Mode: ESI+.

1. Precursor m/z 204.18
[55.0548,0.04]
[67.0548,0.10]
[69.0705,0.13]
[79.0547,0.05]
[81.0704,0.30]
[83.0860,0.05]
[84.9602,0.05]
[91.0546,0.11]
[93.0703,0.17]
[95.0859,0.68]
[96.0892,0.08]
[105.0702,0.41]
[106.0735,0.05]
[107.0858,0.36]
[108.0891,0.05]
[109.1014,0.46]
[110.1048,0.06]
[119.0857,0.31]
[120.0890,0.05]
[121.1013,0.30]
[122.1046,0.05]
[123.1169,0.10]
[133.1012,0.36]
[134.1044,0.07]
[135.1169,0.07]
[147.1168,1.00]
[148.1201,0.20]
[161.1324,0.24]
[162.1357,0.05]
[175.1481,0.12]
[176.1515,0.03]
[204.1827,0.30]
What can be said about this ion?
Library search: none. No confident formula. Observed at 5.8 min.

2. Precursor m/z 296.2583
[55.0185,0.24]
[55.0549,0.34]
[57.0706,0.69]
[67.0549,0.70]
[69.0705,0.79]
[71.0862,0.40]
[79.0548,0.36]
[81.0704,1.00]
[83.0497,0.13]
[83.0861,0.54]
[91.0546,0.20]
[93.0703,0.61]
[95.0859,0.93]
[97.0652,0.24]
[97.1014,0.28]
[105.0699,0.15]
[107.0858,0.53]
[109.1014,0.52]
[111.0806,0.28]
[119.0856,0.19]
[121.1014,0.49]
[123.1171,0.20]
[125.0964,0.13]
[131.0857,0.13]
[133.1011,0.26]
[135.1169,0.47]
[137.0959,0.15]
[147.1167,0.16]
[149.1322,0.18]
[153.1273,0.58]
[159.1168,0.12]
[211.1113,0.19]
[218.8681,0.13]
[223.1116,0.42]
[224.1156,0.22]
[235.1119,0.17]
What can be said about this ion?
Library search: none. No confident formula. Fragments with one fitting formula: 153.1273 C10H17O+, 149.1322 C11H17+, 137.0959 C9H13O+, 125.0964 C8H13O+, 111.0806 C7H11O+, 109.1014 C8H13+, 107.0858 C8H11+, 97.1014 C7H13+, 97.0652 C6H9O+, 95.0859 C7H11+, 93.0703 C7H9+, 91.0546 C7H7+, 83.0861 C6H11+, 83.0497 C5H7O+, 81.0704 C6H9+, 79.0548 C6H7+. Observed at 5.8 min.

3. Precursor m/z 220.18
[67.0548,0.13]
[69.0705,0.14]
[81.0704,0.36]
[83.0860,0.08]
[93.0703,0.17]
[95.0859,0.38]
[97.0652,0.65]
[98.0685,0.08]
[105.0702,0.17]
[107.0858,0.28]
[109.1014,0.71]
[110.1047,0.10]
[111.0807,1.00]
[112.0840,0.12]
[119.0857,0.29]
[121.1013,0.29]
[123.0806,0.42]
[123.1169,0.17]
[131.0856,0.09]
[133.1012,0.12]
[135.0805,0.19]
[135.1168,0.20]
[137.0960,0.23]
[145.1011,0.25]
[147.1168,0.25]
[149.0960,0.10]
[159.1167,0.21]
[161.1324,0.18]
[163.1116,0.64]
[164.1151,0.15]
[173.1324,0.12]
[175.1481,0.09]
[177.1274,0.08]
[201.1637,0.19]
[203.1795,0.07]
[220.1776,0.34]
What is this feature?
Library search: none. No confident formula. Fragments with one fitting formula: 173.1324 C13H17+, 161.1324 C12H17+, 159.1167 C12H15+, 145.1011 C11H13+, 131.0856 C10H11+, 119.0857 C9H11+, 109.1014 C8H13+, 107.0858 C8H11+, 105.0702 C8H9+, 95.0859 C7H11+, 93.0703 C7H9+, 83.0860 C6H11+, 81.0704 C6H9+, 69.0705 C5H9+, 67.0548 C5H7+. Observed at 5.8 min.

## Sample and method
Sample origin: Euphorbiaceae
MS platform: Q-Exactive Plus
Study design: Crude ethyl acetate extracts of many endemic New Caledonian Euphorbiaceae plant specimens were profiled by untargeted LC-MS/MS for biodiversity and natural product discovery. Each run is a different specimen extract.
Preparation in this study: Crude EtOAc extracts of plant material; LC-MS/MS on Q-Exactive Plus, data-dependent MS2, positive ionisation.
Extract: ethyl acetate
Material: plant crude extract
Method: Q-Exactive Plus, ddMS2, positive mode
Setting: New Caledonia
Data set: New Caledonian Euphorbiaceae part2
